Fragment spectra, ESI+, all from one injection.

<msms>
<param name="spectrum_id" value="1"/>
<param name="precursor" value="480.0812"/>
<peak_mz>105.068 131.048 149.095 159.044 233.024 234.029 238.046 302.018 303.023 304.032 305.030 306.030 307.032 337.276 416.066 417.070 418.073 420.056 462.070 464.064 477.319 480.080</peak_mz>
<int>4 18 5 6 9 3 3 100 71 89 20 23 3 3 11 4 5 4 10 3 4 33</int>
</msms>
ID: Tentative formulas, best first: C23H20ClNNaO7+ 0.26. Neutral losses: CH2O2 + H2O to 416.066. Retention 6.1 min.

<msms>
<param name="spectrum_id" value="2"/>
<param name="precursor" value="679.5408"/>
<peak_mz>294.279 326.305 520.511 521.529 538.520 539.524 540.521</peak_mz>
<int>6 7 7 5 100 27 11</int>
<label>"C19H36NO+" "C20H40NO2+" "" "C35H69O2+" "" "" ""</label>
</msms>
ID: A weak lead: PE-Cer 34:0;O3, C36H75N2O7P, [M+H]+. Retention 6.4 min.

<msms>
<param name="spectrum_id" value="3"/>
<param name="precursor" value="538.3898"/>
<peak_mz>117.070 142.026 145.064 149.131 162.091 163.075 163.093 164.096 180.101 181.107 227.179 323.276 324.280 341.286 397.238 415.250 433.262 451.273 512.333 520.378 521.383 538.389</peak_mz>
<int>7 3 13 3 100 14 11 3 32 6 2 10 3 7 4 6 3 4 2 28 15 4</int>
<label>"C9H9+" "" "C10H9O+" "" "C10H12NO+" "C10H11O2+" "" "" "C10H14NO2+" "" "" "" "" "" "C25H33O4+" "" "" "" "" "C34H50NO3+ loss of H2O" "" "precursor"</label>
</msms>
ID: Best ion formula, uncertain: C34H52NO4+. Retention 6.7 min.
Chance of each structure for C34H51NO4 [M+H]+: CC(CCC(=O)NC(CC(=O)O)Cc1ccccc1)C1CCC2C3CCC4CC(O)CCC4(C)C3CCC12C 0.34 | something else 0.66

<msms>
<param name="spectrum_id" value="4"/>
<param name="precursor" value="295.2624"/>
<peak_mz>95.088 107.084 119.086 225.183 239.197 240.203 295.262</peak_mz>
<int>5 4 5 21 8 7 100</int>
<label>"" "C8H11+" "C9H11+" "C14H25O2+ loss of C5H10" "C15H27O2+ loss of C4H8" "" "precursor"</label>
</msms>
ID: Best ion formula, uncertain: C19H35O2+. Retention 7.2 min.

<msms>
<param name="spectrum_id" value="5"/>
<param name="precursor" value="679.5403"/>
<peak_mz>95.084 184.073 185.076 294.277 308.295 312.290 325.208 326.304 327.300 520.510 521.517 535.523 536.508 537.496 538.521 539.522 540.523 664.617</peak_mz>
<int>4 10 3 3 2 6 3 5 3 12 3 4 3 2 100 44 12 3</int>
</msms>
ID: Likely inorganic or metal-containing ion. Retention 7.9 min.

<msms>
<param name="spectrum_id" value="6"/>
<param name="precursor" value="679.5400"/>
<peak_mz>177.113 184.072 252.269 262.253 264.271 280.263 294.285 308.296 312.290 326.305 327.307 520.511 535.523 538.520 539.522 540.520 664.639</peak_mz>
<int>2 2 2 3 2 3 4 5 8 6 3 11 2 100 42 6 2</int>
<label>"" "" "" "" "" "" "" "" "C19H38NO2+" "C20H40NO2+" "" "" "" "" "" "" ""</label>
</msms>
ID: A weak lead: PE-Cer 34:0;O3, C36H75N2O7P, [M+H]+. Retention 8.4 min.

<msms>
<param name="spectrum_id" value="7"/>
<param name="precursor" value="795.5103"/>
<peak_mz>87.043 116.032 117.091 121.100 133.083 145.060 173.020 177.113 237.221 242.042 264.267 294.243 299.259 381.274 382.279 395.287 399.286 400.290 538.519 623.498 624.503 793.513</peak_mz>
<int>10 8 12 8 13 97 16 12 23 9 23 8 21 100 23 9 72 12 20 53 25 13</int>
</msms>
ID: Fragments with one fitting formula: 116.032 C4H6NO3+, 87.043 C4H7O2+. Retention 8.7 min.

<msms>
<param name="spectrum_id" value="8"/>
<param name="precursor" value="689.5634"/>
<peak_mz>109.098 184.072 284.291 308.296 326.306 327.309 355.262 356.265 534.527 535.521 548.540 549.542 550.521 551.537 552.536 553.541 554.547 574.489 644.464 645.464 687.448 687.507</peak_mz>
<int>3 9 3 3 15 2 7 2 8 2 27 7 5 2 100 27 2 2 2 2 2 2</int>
<label>"" "C5H15NO4P+" "" "" "C20H40NO2+" "" "C24H35O2+" "" "" "" "" "" "" "" "" "" "" "" "" "" "" ""</label>
</msms>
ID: Best ion formula, uncertain: C38H78N2O6P+. Retention 8.9 min.

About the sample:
Organism: Homo sapiens
Instrument: maXis
Preparation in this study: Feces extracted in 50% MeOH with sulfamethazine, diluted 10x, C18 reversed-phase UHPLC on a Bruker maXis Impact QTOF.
Extract: 50% methanol
Material: feces
Method: C18 RP-UHPLC, Bruker maXis Impact
Treatment: no buffer
Clinical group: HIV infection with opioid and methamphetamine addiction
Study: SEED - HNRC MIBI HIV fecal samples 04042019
